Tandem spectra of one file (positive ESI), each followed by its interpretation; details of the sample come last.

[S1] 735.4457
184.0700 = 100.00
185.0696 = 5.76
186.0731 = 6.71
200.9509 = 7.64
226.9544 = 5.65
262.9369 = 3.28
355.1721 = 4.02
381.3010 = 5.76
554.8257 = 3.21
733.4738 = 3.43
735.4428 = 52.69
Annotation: Ion formula probably C38H69KN2O7P+. Observed at 7.8 min.

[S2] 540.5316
102.0871 = 5.59
135.0058 = 6.89
145.1001 = 4.28 C11H13+
158.9658 = 9.00
200.9488 = 30.86
243.0878 = 5.03
247.8486 = 4.59
256.1621 = 4.16
256.2140 = 4.72
256.2600 = 74.07
257.2632 = 18.75
274.2686 = 7.07
283.1841 = 7.20
283.2601 = 43.75 C18H35O2+
284.2345 = 4.41
284.2599 = 8.63 C17H34NO2+
284.2942 = 36.87 C18H38NO+
285.2970 = 4.59
302.3039 = 4.72 C18H40NO2+
311.2924 = 100.00 C20H39O2+
312.2723 = 7.89
312.3107 = 8.07
313.2878 = 6.58
540.5314 = 46.68 C34H70NO3+ (precursor)
Annotation: Ion formula probably C34H70NO3+. A better scan would help confirm this. Confidence 0.76. Observed at 7.9 min.

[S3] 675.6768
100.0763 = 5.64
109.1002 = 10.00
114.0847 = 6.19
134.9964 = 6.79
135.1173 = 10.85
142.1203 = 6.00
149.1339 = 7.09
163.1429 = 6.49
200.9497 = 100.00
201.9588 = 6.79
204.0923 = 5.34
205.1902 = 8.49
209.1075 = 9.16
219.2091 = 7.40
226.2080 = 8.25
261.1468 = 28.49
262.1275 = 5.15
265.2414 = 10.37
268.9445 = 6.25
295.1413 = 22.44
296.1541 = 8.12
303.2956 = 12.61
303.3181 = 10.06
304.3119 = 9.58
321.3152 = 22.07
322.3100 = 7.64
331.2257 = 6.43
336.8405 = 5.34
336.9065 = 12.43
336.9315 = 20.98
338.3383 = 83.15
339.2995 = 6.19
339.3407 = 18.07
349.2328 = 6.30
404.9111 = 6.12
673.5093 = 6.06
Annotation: The ion is C44H87N2O2+. A better scan would help confirm this. Some main peaks are unassigned, so the spectrum may be mixed. Observed at 8.3 min.

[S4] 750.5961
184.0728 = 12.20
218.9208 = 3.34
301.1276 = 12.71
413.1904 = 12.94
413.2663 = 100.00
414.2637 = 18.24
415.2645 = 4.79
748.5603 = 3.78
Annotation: Ion formula probably C41H82NO10+. The selected precursor is its M+2 isotope peak. Observed at 8.3 min.

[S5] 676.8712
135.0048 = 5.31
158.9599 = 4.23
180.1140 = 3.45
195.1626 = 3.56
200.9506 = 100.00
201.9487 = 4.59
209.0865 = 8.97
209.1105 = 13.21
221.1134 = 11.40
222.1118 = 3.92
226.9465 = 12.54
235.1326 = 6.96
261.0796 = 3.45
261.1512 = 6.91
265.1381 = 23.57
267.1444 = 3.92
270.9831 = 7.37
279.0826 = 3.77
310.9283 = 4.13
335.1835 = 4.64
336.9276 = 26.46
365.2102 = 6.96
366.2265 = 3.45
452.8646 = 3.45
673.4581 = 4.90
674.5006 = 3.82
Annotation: Reads as inorganic or metal-containing ion. A better scan would help confirm this. Confidence 0.77. Observed at 8.4 min.

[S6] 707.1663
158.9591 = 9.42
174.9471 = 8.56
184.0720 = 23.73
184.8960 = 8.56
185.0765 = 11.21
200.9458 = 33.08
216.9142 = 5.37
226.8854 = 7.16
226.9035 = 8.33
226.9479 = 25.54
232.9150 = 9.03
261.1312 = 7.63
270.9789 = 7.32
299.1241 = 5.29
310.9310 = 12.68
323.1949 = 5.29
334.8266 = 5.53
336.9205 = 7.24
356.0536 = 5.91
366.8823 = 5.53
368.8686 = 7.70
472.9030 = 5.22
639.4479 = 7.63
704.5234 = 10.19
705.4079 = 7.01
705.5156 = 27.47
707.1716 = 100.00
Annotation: Reads as siloxane background ion. A better scan would help confirm this. Confidence 0.93. Observed at 8.6 min.

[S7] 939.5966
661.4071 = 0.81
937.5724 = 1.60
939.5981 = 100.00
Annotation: Ion formula probably C51H88O13P+. A better scan would help confirm this. Observed at 8.6 min.

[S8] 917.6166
149.0588 = 6.66 C9H9O2+
163.1072 = 7.12
205.1225 = 3.40
219.1721 = 8.00 C15H23O+
226.9538 = 4.93
259.1647 = 11.04
260.1758 = 3.62
267.1282 = 9.36
415.1729 = 95.61 C23H27O7+
416.1075 = 4.73
416.1754 = 29.93
417.1737 = 4.84 C19H29O10+
471.1516 = 5.44
471.2400 = 79.25 C27H35O7+
472.2400 = 35.25
473.2388 = 3.83
527.3011 = 100.00 C31H43O7+
528.2250 = 5.17
528.3038 = 26.39
529.3090 = 8.41
563.1570 = 4.07
563.2305 = 23.60 C32H35O9+
564.2117 = 6.99
581.2386 = 27.44 C32H37O10+
582.2427 = 8.76
583.3693 = 8.94
584.3552 = 3.27
619.2841 = 13.81 C36H43O9+
620.2810 = 3.99
637.3005 = 12.84 C36H45O10+
639.4222 = 3.79
675.3562 = 17.90 C40H51O9+
676.3531 = 4.07
693.3608 = 6.88 C40H53O10+
731.4177 = 17.88 C44H59O9+
732.4247 = 6.99
Annotation: [M+H]+ of C56H84O10; best candidate, uncertain: CC(C)(C)c1cc(CCC(=O)OCC(CO)(COC(=O)CCc2cc(C(C)(C)C)c(O)c(C(C)(C)C)c2)COC(=O)CCc2cc(C(C)(C)C)c(O)c(C(C)(C)C)c2)cc(C(C)(C)C)c1O. A better scan would help confirm this. Confidence 0.68. Observed at 8.6 min.
Ranked candidates for C56H84O10 [M+H]+: CC(C)(C)c1cc(CCC(=O)OCC(CO)(COC(=O)CCc2cc(C(C)(C)C)c(O)c(C(C)(C)C)c2)COC(=O)CCc2cc(C(C)(C)C)c(O)c(C(C)(C)C)c2)cc(C(C)(C)C)c1O (0.68); not listed (0.32)

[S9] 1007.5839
158.9621 = 4.65
226.9525 = 7.63
270.9738 = 6.00
323.1659 = 4.30 C21H23O3+
352.9116 = 3.05
362.9256 = 3.09
462.8696 = 4.61
598.8419 = 3.02
600.9271 = 3.76
937.5104 = 3.23
939.3903 = 6.07
939.5922 = 100.00
940.3865 = 3.23
940.4626 = 6.53
940.6093 = 57.47
941.5970 = 21.15
942.6328 = 4.68
943.5948 = 3.34
Annotation: Ion formula probably C52H89NaO15P+. Another ion of the same compound would help confirm this. Confidence 0.65. Observed at 8.6 min.

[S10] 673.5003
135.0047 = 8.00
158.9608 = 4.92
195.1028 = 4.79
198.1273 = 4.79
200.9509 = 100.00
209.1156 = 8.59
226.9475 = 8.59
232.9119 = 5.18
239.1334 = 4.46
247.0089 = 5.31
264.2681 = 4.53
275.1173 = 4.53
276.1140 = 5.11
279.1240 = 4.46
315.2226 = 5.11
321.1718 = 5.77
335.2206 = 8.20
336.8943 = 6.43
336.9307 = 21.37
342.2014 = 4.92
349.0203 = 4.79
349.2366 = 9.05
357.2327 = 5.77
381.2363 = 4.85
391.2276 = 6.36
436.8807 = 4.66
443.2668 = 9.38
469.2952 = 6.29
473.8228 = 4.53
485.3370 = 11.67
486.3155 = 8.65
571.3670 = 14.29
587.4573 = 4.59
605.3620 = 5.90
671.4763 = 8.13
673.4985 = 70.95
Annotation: Ion formula probably C39H70NaO7+. Another ion of the same compound would help confirm this. Some main peaks are unassigned, so the spectrum may be mixed. Observed at 8.7 min.

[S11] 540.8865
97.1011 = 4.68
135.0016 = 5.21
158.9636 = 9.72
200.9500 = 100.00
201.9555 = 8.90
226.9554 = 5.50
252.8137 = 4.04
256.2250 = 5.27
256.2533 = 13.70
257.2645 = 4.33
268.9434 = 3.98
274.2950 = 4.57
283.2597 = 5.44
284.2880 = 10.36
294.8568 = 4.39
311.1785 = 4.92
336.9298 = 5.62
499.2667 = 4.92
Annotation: Reads as inorganic or metal-containing ion. Confidence 0.80. Observed at 8.8 min.

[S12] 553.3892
158.9674 = 8.25
216.9164 = 9.93
226.9426 = 15.60
297.9146 = 4.39
313.1783 = 100.00 C15H30NaO3S+
314.1686 = 16.44
315.1758 = 10.57
337.0965 = 5.61
349.2133 = 6.51 C19H34NaO2S+
550.6147 = 9.54
553.3826 = 42.55 C30H58NaO5S+ (precursor)
Annotation: Likely CCCCCCCCCCCCOC(=O)CCSCCC(=O)OCCCCCCC(O)CCCCC or a close isomer (C30H58O5S, [M+Na]+). Likely class: Carboxylic acids and derivatives. Another ion of the same compound would help confirm this. Confidence 0.84. Observed at 8.9 min.

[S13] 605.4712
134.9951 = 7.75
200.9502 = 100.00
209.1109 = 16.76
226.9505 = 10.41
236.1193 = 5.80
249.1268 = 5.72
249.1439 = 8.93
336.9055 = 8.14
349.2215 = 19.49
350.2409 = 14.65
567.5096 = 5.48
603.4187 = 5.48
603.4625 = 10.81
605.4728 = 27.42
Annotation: Ion formula probably C35H66NaO6+. A better scan would help confirm this. Some main peaks are unassigned, so the spectrum may be mixed. Observed at 8.9 min.

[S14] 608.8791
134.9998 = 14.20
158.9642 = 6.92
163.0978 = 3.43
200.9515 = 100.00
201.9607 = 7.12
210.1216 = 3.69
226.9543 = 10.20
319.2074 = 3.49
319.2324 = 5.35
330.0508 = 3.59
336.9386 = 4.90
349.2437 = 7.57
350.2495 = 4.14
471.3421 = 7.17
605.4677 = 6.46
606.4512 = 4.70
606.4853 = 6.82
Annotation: Reads as inorganic or metal-containing ion. Confidence 0.80. Observed at 8.9 min.

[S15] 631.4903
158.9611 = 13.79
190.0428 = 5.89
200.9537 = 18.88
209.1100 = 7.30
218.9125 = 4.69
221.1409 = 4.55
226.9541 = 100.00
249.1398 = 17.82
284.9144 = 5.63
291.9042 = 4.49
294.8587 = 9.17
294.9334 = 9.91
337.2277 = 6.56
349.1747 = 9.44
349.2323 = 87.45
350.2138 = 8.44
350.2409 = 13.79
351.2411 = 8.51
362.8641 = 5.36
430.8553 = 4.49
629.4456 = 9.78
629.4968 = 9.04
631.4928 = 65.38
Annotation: Ion formula probably C39H67O6+. A better scan would help confirm this. Some main peaks are unassigned, so the spectrum may be mixed. Observed at 8.9 min.

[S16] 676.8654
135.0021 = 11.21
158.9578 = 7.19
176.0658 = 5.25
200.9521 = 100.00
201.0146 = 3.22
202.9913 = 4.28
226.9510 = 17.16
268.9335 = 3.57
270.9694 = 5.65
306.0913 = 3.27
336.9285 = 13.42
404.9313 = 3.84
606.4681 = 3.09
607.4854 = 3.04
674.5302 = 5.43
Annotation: Reads as inorganic or metal-containing ion. Confidence 0.80. Observed at 9.0 min.

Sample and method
Source given for the study: animalia
Acquired on: maXis
Preparation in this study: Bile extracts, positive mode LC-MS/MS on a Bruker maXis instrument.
Method: positive mode LC-MS/MS, maXis
Material: bile
Study: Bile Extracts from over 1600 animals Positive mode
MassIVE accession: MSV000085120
